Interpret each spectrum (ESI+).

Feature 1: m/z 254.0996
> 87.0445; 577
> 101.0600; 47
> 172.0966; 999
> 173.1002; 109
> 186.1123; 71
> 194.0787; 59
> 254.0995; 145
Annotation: Tentatively 2-[acetyl(2-acetyloxyethyl)amino]ethyl acetate, CC(=O)OCCN(CCOC(C)=O)C(C)=O (C10H17NO5, [M+Na]+). Likely class: Carboxylic acids and derivatives. Confidence 0.65. It comes off at 283 s.
Candidates for C10H17NO5 [M+Na]+, with the chance of each: 0.65 2-[acetyl(2-acetyloxyethyl)amino]ethyl acetate, CC(=O)OCCN(CCOC(C)=O)C(C)=O; 0.35 none of these
Assigned peaks: 254.0995 = precursor; 194.0787 = C8H13NNaO3+ (loss of C2H4O2); 186.1123 = C9H16NO3+ (loss of CHNaO2); 172.0966 = C8H14NO3+ (loss of C2H3NaO2); 101.0600 = C5H9O2+; 87.0445 = C4H7O2+

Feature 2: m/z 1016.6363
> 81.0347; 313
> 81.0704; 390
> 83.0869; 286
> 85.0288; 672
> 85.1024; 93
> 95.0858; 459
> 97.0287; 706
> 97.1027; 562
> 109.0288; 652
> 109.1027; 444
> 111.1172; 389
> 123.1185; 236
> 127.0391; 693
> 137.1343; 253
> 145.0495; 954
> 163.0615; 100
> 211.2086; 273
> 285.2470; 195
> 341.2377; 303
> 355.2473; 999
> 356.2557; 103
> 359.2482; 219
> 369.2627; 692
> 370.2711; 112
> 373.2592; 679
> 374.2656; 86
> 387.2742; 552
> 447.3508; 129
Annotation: Fragments with one fitting formula: 145.0495 C6H9O4+, 127.0391 C6H7O3+, 111.1172 C8H15+, 109.0288 C6H5O2+, 97.0287 C5H5O2+, 95.0858 C7H11+, 85.0288 C4H5O2+, 81.0704 C6H9+. It comes off at 292 s.

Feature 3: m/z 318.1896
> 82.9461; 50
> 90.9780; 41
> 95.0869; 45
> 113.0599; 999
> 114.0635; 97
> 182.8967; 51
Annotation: Fragments with one fitting formula: 113.0599 C6H9O2+. Ranked ion formulas (unconfirmed): C15H28NO6+ (28% of fragment height). It comes off at 293 s.

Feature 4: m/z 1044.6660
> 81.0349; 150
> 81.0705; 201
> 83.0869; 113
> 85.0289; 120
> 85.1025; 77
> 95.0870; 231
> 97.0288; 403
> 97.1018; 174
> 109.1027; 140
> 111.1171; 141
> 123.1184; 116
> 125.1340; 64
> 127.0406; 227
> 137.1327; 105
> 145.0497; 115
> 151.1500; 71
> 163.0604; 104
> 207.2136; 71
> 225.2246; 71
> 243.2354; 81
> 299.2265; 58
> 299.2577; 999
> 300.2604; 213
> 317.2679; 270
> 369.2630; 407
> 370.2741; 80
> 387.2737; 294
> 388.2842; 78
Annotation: Fragments with one fitting formula: 163.0604 C6H11O5+, 145.0497 C6H9O4+, 137.1327 C10H17+, 111.1171 C8H15+, 97.1018 C7H13+, 97.0288 C5H5O2+, 85.0289 C4H5O2+. It comes off at 296 s.

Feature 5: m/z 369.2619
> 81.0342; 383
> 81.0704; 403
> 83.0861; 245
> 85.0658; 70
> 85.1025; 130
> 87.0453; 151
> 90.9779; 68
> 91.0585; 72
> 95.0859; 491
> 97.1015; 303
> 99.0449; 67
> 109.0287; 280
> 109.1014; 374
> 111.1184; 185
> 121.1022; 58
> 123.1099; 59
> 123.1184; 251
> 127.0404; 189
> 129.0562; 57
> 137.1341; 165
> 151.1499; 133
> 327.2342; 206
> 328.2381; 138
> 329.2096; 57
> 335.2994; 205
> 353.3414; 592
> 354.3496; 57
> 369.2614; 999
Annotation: Fragments with one fitting formula: 109.1014 C8H13+, 109.0287 C6H5O2+, 97.1015 C7H13+, 95.0859 C7H11+, 83.0861 C6H11+, 81.0704 C6H9+. It comes off at 312 s.

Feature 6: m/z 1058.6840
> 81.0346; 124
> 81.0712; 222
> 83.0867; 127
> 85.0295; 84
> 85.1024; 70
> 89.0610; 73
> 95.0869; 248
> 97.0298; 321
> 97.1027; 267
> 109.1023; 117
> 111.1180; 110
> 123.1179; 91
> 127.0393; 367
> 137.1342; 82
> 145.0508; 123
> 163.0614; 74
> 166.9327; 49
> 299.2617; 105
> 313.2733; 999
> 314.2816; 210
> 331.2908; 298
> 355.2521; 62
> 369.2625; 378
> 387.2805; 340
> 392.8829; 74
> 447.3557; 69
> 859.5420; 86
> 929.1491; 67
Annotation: Fragments with one fitting formula: 145.0508 C7H5N4+, 127.0393 C6H7O3+. It comes off at 313 s.

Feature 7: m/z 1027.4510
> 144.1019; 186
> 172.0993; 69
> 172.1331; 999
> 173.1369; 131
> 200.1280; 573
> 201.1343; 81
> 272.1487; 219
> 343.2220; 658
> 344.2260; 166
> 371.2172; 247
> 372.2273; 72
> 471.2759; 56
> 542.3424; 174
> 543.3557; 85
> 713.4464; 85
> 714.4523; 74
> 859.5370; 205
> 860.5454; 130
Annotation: Fragments with one fitting formula: 172.1331 C9H18NO2+, 144.1019 C7H14NO2+. It comes off at 319 s.

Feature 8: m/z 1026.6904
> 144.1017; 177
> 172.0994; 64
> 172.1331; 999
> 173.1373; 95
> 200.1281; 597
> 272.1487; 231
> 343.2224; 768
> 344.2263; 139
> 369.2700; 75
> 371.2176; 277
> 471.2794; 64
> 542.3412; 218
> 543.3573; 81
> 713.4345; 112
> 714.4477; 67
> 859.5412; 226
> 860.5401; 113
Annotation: Fragments with one fitting formula: 172.1331 C9H18NO2+, 144.1017 C7H14NO2+. It comes off at 322 s.

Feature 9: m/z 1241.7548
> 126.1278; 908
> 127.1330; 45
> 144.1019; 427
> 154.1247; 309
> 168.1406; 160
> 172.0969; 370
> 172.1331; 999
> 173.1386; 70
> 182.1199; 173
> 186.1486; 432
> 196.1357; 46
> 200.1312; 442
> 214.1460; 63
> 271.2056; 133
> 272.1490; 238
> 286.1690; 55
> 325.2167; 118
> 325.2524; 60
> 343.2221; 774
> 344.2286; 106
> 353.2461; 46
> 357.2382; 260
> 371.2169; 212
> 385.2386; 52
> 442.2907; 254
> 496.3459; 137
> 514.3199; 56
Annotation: Fragments with one fitting formula: 172.1331 C9H18NO2+, 172.0969 C8H14NO3+, 144.1019 C7H14NO2+, 126.1278 C8H16N+. It comes off at 324 s.

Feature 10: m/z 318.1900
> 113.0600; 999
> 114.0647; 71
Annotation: Ion C15H28NO6+, likely [M+NH4]+ of C15H24O6; structure open. Confidence 0.89. It comes off at 325 s.
Candidates for C15H24O6 [M+NH4]+, with the chance of each: 0.09 2-[2-(2-prop-2-enoyloxypropoxy)propoxy]propyl prop-2-enoate, C=CC(=O)OCC(C)OCC(C)OCC(C)OC(=O)C=C; 0.04 C=C(C)C(=O)OCCOCCCOCCOC(=O)C(=C)C; 0.87 none of these
Assigned peaks: 113.0600 = C6H9O2+

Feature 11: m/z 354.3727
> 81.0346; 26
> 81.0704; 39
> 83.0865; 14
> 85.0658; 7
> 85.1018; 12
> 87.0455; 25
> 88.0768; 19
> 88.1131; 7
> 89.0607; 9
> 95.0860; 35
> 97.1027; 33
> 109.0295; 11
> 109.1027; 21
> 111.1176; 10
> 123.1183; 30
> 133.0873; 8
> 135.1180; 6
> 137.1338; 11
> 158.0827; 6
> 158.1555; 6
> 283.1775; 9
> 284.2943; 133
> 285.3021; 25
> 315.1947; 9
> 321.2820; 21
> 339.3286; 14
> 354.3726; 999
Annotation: [M+H]+ of C23H47NO; probably amylamine-C18:0, CCCCCCCCCCCCCCCCCC(=O)NCCCCC or a near isomer. Likely class: Fatty Acyls. Confidence 0.81. It comes off at 330 s.
Candidates for C23H47NO [M+H]+, with the chance of each: 0.05 amylamine-C18:0, CCCCCCCCCCCCCCCCCC(=O)NCCCCC; 0.05 CCCCCCCCCCCCCCCCCC(=O)NCC(C)CC (in silico); 0.04 N-(3-methylbutyl)octadecanamide, CCCCCCCCCCCCCCCCCC(=O)NCCC(C)C; 0.86 none of these
Assigned peaks: 354.3726 = precursor; 284.2943 = C18H38NO+ (loss of C5H10); 111.1176 = C8H15+; 95.0860 = C7H11+; 85.1018 = C6H13+; 81.0704 = C6H9+

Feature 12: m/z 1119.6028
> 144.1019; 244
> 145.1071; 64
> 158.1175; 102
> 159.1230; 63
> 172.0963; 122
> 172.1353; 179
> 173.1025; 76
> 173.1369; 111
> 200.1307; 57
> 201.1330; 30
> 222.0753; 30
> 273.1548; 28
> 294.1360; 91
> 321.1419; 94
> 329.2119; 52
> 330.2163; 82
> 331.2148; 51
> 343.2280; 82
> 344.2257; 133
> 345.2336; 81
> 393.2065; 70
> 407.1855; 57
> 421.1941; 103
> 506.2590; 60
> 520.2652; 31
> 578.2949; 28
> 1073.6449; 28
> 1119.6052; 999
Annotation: Ion C53H88N6NaO18+, likely [M+Na]+ of C53H88N6O18; structure open. Likely class: Peptidomimetics. This ion alone may not settle the call. Confidence 0.84. It comes off at 336 s.
Assigned peaks: 1119.6052 = precursor; 345.2336 = C24H29N2+; 344.2257 = C13H31N5NaO4+; 343.2280 = C22H31O3+; 331.2148 = C21H28N2Na+; 329.2119 = C21H29O3+; 321.1419 = C14H22N2NaO5+; 201.1330 = C6H18N4NaO2+; 200.1307 = C13H16N2+•; 173.1025 = C6H13N4O2+; 172.0963 = C8H14NO3+; 159.1230 = C6H15N4O+; 158.1175 = C8H16NO2+; 144.1019 = C7H14NO2+

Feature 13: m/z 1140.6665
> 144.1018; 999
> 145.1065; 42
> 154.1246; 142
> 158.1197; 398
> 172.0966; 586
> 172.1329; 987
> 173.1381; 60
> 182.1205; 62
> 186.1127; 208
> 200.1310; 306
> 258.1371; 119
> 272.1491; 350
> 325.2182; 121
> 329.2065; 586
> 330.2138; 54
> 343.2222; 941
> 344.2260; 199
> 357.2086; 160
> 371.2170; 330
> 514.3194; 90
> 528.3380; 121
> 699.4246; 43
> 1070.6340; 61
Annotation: Fragments with one fitting formula: 172.1329 C9H18NO2+, 172.0966 C8H14NO3+, 144.1018 C7H14NO2+. It comes off at 337 s.

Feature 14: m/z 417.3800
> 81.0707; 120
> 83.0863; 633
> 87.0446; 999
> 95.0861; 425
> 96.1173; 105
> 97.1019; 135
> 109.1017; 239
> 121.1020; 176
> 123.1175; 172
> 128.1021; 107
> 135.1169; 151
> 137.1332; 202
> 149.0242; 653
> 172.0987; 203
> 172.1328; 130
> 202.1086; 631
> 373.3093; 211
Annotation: Fragments with one fitting formula: 135.1169 C10H15+, 109.1017 C8H13+, 95.0861 C7H11+, 87.0446 C4H7O2+. It comes off at 338 s.

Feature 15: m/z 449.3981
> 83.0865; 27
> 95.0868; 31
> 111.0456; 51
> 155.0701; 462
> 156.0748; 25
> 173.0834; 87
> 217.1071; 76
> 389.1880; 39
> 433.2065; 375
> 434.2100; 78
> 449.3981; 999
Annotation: Tentative composition C29H53O3+. It comes off at 347 s.

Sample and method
Sample origin: Rothia sp.
Mass spectrometer: Q-Exactive
Preparation in this study: Methanol extracts of Rothia isolates analysed by non-targeted LC-MS/MS on a Q-Exactive.
Extract: methanol
Strain: isolate 32
Dataset: Rothia Isolates
Keywords: Metabolic profile, Rothia, Valinomycin, non-targeted LC-MS/MS
